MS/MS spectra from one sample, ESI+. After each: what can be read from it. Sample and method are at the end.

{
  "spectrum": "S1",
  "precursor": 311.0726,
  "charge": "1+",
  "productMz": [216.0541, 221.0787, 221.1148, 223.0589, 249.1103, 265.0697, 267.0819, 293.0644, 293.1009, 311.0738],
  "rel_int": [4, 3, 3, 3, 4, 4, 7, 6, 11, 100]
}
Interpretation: Precursor loses CO2 to 267.0819. Ion formula probably C12H16NaO8+. tR 2.4 min.

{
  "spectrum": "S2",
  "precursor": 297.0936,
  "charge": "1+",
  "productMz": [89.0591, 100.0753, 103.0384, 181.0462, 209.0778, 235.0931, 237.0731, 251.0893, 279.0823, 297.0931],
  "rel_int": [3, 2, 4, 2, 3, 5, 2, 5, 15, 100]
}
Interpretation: Precursor loses H2O to 279.0823, C2H4O2 to 237.0731. C12H18NaO7+; most likely C12H18O7 as [M+Na]+. No structure assigned. tR 2.4 min.

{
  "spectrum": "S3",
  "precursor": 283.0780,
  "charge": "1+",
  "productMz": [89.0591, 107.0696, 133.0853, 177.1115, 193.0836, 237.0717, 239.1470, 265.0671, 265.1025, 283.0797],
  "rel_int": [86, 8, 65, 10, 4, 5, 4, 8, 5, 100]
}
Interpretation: Low-mass fragments fit 133.0853 C6H13O3+, 107.0696 C4H11O3+, 89.0591 C4H9O2+. Possible markers: 133.0853 (polyethylene glycol unit), 89.0591 (polyethylene glycol unit). Tentative formulas, best first: C11H16NaO7+ 0.70. The first would be C11H16O7 as [M+Na]+. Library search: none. tR 2.4 min.

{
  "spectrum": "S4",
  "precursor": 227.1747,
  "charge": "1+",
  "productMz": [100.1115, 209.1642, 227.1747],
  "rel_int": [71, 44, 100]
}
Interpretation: Precursor loses H2O to 209.1642. [M+H]+ of C12H22N2O2; best candidate, uncertain: 1,8-diazacyclotetradecane-2,7-dione, O=C1CCCCC(=O)NCCCCCCN1. tR 2.5 min.
Possible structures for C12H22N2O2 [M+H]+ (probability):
1,8-diazacyclotetradecane-2,7-dione, O=C1CCCCC(=O)NCCCCCCN1 (0.65)
something else (0.35)

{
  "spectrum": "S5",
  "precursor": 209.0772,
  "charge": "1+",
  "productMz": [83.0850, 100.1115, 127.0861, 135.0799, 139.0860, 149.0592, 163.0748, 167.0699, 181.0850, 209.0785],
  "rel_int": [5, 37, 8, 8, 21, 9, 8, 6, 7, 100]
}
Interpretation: Low-mass fragments fit 167.0699 C9H11O3+, 139.0860 C7H11N2O+, 83.0850 C6H11+. No confident formula. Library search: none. tR 2.6 min.

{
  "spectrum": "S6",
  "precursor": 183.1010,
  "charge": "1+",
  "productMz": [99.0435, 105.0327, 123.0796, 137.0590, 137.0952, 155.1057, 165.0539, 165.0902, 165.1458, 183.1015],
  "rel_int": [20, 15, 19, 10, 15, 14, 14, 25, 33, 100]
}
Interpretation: Precursor loses H2O to 165.0902, CO to 155.1057, CH2O2 to 137.0952, C2H4O2 to 123.0796. C10H15O3+; most likely C10H14O3 as [M+H]+. No structure assigned. tR 2.7 min.

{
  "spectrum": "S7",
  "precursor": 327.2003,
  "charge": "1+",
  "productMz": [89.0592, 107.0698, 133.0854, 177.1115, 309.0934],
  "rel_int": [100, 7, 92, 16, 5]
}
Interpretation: Likely heptaethylene glycol, OCCOCCOCCOCCOCCOCCOCCO or a close isomer (C14H30O8, [M+H]+). tR 2.9 min.
Possible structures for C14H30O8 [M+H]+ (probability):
heptaethylene glycol, OCCOCCOCCOCCOCCOCCOCCO (0.43)
something else (0.57)

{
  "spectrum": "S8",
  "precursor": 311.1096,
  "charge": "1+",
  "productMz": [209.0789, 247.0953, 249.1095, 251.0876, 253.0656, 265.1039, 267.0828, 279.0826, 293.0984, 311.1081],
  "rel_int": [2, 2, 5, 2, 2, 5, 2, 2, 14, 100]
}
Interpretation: Precursor loses H2O to 293.0984, CH4O to 279.0826, CH2O2 to 265.1039, C2H4O2 to 251.0876. No confident formula. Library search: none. tR 3.1 min.

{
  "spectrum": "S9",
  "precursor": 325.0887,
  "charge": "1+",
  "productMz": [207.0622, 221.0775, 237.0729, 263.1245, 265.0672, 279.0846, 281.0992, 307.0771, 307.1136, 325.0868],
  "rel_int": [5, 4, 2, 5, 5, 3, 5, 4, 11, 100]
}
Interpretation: Precursor loses H2O to 307.0771, CO2 to 281.0992, C2H4O2 to 265.0672. Ion formula probably C13H18NaO8+. tR 3.1 min.

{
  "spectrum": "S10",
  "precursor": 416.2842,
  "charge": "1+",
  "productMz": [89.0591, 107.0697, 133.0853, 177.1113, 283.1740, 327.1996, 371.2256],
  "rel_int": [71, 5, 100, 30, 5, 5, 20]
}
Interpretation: Precursor loses C2H7N to 371.2256. C18H42NO9+; most likely C18H38O9 as [M+NH4]+. No structure assigned. Class: Organooxygen compounds. tR 3.1 min.
Possible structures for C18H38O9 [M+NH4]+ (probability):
3,6,9,12,15,18,21,24-octaoxahexacosan-1-ol, CCOCCOCCOCCOCCOCCOCCOCCOCCO (0.41)
something else (0.59)

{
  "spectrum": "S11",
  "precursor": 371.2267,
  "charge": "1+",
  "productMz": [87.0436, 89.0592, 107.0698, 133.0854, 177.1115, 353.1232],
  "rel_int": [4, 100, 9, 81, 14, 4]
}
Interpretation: [M+H]+ of C16H34O9; best candidate, uncertain: Octaethylene glycol, OCCOCCOCCOCCOCCOCCOCCOCCO. tR 3.2 min.
Possible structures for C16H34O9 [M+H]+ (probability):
Octaethylene glycol, OCCOCCOCCOCCOCCOCCOCCOCCO (0.57)
something else (0.43)

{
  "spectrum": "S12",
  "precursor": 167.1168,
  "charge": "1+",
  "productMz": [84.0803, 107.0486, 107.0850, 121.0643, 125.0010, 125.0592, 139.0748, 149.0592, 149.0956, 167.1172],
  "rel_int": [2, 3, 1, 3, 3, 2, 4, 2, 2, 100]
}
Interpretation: C9H15N2O+; most likely C9H14N2O as [M+H]+. No structure assigned. tR 3.2 min.

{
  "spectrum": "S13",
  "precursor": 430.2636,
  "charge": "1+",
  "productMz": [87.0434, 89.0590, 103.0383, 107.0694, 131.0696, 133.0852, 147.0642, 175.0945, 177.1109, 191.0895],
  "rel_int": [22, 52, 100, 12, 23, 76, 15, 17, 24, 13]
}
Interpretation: [M+NH4]+ of C18H36O10; best candidate, uncertain: CCOC(=O)COCCOCCOCCOCCOCCOCCOCCO. tR 3.3 min.
Possible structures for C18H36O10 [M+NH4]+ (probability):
CCOC(=O)COCCOCCOCCOCCOCCOCCOCCO (0.67)
COC(=O)CCOCCOCCOCCOCCOCCOCCOCCO (0.05)
something else (0.28)

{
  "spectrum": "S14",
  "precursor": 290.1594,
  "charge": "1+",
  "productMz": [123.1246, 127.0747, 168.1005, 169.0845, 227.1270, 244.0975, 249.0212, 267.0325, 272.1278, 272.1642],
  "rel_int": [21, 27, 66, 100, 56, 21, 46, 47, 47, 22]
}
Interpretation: Composition C13H24NO6+; not identified further. This scan alone may not settle the call. tR 3.4 min.

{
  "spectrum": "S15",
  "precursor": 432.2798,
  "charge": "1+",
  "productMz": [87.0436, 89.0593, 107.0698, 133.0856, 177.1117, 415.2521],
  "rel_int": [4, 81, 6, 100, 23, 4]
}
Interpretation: [M+NH4]+ of C18H38O10, probably Nonaethylene glycol, OCCOCCOCCOCCOCCOCCOCCOCCOCCO. tR 3.4 min.
Possible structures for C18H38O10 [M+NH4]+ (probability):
Nonaethylene glycol, OCCOCCOCCOCCOCCOCCOCCOCCOCCO (0.88)
something else (0.12)

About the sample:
Source given for the study: environmental samples
Mass spectrometer: LTQ Orbitrap Elite
Material: sea spray aerosol on filter
Data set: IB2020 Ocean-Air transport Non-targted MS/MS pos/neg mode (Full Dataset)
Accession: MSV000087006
